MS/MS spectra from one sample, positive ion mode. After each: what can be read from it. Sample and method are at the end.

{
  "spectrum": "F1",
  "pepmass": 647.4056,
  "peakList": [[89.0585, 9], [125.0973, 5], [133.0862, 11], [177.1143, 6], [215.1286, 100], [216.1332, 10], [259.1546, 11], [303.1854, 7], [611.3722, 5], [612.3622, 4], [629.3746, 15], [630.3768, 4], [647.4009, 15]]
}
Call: Fragments with one fitting formula: 89.0585 C4H9O2+. Observed at 3.9 min.

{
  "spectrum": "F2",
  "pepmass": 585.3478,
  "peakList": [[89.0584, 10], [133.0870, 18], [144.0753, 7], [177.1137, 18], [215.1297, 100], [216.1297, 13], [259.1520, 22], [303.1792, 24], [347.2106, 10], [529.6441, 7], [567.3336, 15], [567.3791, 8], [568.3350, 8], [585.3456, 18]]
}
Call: Tentative composition C27H53O13+. A better scan would help confirm this. Observed at 3.8 min.

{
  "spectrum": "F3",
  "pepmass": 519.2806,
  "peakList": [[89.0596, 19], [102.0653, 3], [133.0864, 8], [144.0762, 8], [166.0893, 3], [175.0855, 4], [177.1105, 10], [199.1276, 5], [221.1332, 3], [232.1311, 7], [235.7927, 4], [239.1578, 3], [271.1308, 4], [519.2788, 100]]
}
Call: Tentative composition C25H43O11+. A better scan would help confirm this. Observed at 3.7 min.

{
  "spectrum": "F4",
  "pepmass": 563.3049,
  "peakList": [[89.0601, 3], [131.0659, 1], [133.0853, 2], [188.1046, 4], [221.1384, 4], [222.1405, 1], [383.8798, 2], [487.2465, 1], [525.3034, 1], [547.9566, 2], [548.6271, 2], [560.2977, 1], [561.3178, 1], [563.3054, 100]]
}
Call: Tentative composition C27H47O12+. A better scan would help confirm this. Observed at 3.7 min.

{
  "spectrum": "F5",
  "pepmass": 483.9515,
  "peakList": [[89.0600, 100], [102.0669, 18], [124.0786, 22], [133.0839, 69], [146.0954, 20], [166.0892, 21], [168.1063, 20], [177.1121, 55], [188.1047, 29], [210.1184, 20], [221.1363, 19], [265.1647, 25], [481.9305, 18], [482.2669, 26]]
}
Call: Fragments with one fitting formula: 146.0954 C10H12N+, 89.0600 C4H9O2+. Commonly read as 89.0600 (polyethylene glycol unit), though other structures fit. Observed at 3.7 min.

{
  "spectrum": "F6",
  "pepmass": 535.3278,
  "peakList": [[80.0526, 20], [87.0447, 18, "C4H7O2+"], [89.0599, 100], [102.0680, 24], [117.0912, 26, "C6H13O2+"], [124.0810, 22], [133.0865, 77], [144.0811, 15], [155.1004, 21], [175.0961, 13, "C8H15O4+"], [177.1131, 67], [199.1222, 11], [210.1173, 14], [533.2619, 18]]
}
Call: Tentative composition C30H47O8+. A better scan would help confirm this. Confidence 0.76. Observed at 3.8 min.

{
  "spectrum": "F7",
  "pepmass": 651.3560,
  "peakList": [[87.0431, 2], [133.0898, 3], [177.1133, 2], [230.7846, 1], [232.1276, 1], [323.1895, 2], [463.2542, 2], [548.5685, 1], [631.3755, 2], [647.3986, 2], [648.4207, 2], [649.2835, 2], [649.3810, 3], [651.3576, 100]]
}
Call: Tentative composition C29H56NaO14+. Another ion of the same compound would help confirm this. Observed at 3.8 min.

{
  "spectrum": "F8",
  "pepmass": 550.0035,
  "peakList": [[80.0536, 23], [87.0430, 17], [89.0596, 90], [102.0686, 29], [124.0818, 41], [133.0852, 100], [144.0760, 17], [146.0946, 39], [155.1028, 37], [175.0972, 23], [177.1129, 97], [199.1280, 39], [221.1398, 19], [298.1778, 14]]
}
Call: Fragments with one fitting formula: 144.0760 C5H10N3O2+, 89.0596 C4H9O2+, 87.0430 C4H7O2+. Commonly read as 89.0596 (polyethylene glycol unit), though other structures fit. Observed at 3.8 min.

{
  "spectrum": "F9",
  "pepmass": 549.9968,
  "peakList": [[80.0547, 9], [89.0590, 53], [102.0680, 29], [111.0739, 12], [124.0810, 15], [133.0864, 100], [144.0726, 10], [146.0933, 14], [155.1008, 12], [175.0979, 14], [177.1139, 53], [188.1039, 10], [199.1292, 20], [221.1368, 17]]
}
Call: Fragments with one fitting formula: 89.0590 C4H9O2+. Commonly read as 89.0590 (polyethylene glycol unit), though other structures fit. Observed at 3.8 min.

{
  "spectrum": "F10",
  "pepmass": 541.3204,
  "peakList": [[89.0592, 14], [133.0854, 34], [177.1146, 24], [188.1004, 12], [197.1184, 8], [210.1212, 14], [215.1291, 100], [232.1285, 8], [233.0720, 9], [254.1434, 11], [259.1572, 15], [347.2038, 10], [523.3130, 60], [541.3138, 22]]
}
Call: Tentative composition C25H49O12+. A better scan would help confirm this. Observed at 3.8 min.

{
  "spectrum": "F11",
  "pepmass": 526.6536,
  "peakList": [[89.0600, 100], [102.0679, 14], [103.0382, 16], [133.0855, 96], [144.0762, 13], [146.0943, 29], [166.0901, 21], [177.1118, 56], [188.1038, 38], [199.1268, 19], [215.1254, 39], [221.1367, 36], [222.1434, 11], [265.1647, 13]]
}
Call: Fragments with one fitting formula: 103.0382 C4H7O3+, 89.0600 C4H9O2+. Commonly read as 89.0600 (polyethylene glycol unit), though other structures fit. Observed at 3.8 min.

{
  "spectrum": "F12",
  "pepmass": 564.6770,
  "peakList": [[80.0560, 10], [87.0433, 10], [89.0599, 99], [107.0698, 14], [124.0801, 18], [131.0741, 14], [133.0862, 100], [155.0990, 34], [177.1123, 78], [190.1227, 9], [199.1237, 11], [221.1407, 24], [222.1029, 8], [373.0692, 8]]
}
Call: Fragments with one fitting formula: 107.0698 C4H11O3+, 89.0599 C4H9O2+, 87.0433 C4H7O2+. Commonly read as 89.0599 (polyethylene glycol unit), though other structures fit. Observed at 3.8 min.

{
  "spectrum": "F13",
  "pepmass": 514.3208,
  "peakList": [[87.0439, 23, "C4H7O2+"], [89.0597, 85, "C4H9O2+"], [102.0694, 20], [124.0814, 47], [133.0864, 100], [144.0780, 25], [146.0938, 19], [177.1130, 33], [178.1152, 15], [188.1023, 34], [194.2437, 14], [210.1183, 34], [215.1306, 58, "C14H17NO+•"], [479.2817, 20, "C23H43O10+ (loss of H2O + NH3)"]]
}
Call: Composition C23H48NO11+; not identified further. A better scan would help confirm this. Confidence 0.93. Observed at 3.7 min.

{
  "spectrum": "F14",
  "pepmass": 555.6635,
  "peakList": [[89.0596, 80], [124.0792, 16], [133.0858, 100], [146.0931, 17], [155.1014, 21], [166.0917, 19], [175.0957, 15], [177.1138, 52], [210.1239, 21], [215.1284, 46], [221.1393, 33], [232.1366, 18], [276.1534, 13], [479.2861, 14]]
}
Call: Fragments with one fitting formula: 89.0596 C4H9O2+. Commonly read as 89.0596 (polyethylene glycol unit), though other structures fit. Observed at 3.8 min.

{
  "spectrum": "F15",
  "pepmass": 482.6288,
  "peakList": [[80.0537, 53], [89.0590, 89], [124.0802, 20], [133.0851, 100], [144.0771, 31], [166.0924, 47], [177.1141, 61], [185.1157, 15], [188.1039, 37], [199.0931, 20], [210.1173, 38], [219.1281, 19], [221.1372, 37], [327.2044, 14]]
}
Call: Fragments with one fitting formula: 89.0590 C4H9O2+. Commonly read as 89.0590 (polyethylene glycol unit), though other structures fit. Observed at 3.7 min.

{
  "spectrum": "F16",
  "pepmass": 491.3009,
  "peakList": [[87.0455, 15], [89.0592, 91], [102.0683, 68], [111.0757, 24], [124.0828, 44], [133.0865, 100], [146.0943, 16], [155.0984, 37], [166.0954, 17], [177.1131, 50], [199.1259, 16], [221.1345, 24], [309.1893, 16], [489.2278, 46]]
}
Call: Tentative composition C28H43O7+. A better scan would help confirm this. Observed at 3.7 min.

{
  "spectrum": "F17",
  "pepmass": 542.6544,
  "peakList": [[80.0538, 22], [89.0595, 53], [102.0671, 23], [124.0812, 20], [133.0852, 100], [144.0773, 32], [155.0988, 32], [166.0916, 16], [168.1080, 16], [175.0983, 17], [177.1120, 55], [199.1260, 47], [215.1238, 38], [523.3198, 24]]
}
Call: Fragments with one fitting formula: 89.0595 C4H9O2+. Commonly read as 89.0595 (polyethylene glycol unit), though other structures fit. Observed at 3.8 min.

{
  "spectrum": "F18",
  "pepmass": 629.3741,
  "peakList": [[89.0611, 10], [133.0863, 17], [177.1130, 14], [205.0175, 9, "C3H9O10+"], [215.1282, 100, "C11H19O4+"], [216.1336, 32], [259.1555, 11], [303.1808, 18, "C15H27O6+"], [347.2072, 13, "C17H31O7+"], [391.2351, 14], [611.3641, 34, "C29H55O13+ (loss of H2O)"], [612.3643, 16], [627.7228, 10], [629.3773, 23, "precursor"]]
}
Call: Likely formula C29H56O14 ([M+H]+, ion C29H57O14+). A better scan would help confirm this. Confidence 0.71. Observed at 3.9 min.
Ranked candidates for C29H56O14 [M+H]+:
C#CCOCCOCCOCCOCCOCCOCCOCCOCCOCCOCCOCCOCCOCCO (0.35)
not listed (0.65)

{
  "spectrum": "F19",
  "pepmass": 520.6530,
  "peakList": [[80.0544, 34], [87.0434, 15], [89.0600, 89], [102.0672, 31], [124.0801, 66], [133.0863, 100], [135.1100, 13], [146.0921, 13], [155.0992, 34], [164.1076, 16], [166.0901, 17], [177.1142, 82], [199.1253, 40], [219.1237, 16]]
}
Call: Fragments with one fitting formula: 164.1076 C10H14NO+, 89.0600 C4H9O2+, 87.0434 C4H7O2+. Commonly read as 89.0600 (polyethylene glycol unit), though other structures fit. Observed at 3.8 min.

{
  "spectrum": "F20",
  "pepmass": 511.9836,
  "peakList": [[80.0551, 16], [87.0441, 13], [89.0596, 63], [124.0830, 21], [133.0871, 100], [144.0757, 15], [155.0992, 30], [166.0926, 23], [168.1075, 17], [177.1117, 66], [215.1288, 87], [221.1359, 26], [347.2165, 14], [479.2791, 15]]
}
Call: Fragments with one fitting formula: 144.0757 C5H10N3O2+, 89.0596 C4H9O2+, 87.0441 C4H7O2+. Commonly read as 89.0596 (polyethylene glycol unit), though other structures fit. Observed at 3.7 min.

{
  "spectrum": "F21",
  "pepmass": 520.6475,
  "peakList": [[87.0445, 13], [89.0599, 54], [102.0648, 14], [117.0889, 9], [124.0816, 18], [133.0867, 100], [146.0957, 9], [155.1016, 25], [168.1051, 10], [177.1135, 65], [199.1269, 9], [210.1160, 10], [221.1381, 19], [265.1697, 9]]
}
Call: Fragments with one fitting formula: 146.0957 C10H12N+, 89.0599 C4H9O2+, 87.0445 C4H7O2+. Commonly read as 89.0599 (polyethylene glycol unit), though other structures fit. Observed at 3.8 min.

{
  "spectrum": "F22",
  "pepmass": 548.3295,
  "peakList": [[89.0600, 44, "C4H9O2+"], [133.0856, 100], [144.0789, 18], [166.0915, 15], [175.0981, 23, "C11H13NO+•"], [177.1152, 47, "C11H15NO+•"], [188.1026, 25], [221.1384, 19, "C10H21O5+"], [232.1305, 16], [292.1282, 11, "C16H20O5+•"], [294.8266, 16], [364.7042, 11], [414.0419, 11], [448.9316, 11]]
}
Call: Tentative composition C23H50NO13+. A better scan would help confirm this. Confidence 0.62. Observed at 3.8 min.

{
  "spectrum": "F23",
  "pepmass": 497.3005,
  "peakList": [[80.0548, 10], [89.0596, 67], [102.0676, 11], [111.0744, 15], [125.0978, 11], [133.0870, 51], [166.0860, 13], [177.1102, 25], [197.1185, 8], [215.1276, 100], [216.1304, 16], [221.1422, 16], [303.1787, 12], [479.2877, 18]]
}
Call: Losses from the precursor: H2O to 479.2877. Fragments with one fitting formula: 89.0596 C4H9O2+. Commonly read as 89.0596 (polyethylene glycol unit), though other structures fit. Observed at 3.7 min.

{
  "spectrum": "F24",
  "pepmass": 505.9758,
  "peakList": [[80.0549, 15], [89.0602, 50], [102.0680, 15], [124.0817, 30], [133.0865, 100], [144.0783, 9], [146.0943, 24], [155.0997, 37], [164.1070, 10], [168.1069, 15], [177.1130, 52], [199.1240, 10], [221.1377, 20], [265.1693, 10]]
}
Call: Fragments with one fitting formula: 164.1070 C10H14NO+, 89.0602 C4H9O2+. Commonly read as 89.0602 (polyethylene glycol unit), though other structures fit. Observed at 3.7 min.

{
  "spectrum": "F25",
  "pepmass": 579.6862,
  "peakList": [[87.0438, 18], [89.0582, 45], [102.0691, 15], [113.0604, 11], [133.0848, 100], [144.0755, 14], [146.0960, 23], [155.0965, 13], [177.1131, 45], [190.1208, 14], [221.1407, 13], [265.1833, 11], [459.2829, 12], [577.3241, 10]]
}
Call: Fragments with one fitting formula: 146.0960 C10H12N+, 144.0755 C5H10N3O2+, 113.0604 C6H9O2+, 87.0438 C4H7O2+. Observed at 3.9 min.

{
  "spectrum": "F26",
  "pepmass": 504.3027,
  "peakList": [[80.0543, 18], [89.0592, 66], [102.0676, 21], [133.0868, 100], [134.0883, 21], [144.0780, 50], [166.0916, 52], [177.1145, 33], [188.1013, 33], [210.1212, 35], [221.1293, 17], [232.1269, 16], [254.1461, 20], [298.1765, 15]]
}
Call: Tentative composition C21H46NO12+. A better scan would help confirm this. Observed at 3.7 min.

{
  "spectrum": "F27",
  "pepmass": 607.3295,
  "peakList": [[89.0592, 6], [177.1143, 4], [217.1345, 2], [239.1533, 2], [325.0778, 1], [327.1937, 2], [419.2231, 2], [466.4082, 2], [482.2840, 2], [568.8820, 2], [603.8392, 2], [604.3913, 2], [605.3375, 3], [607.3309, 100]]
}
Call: Tentative composition C29H51O13+. A better scan would help confirm this. Observed at 3.8 min.

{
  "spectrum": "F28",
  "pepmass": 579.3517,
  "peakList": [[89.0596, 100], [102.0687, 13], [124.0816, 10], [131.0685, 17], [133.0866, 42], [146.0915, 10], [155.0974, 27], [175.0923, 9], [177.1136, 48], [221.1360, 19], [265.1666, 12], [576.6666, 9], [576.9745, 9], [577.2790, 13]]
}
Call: Tentative composition C32H51O9+. A better scan would help confirm this. Observed at 3.8 min.

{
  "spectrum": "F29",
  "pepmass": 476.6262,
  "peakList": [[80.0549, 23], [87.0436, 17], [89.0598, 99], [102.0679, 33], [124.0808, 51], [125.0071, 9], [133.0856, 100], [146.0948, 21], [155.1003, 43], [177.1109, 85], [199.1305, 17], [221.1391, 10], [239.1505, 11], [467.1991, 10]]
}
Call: Fragments with one fitting formula: 89.0598 C4H9O2+, 87.0436 C4H7O2+. Commonly read as 89.0598 (polyethylene glycol unit), though other structures fit. Observed at 3.7 min.

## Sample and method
Species: Homo sapiens
MS platform: maXis
Study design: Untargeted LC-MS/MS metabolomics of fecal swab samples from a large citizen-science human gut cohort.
Material: feces
Extract: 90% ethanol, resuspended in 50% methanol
Dataset: AmericanGut3K dataset
Tags: Fecal
Repository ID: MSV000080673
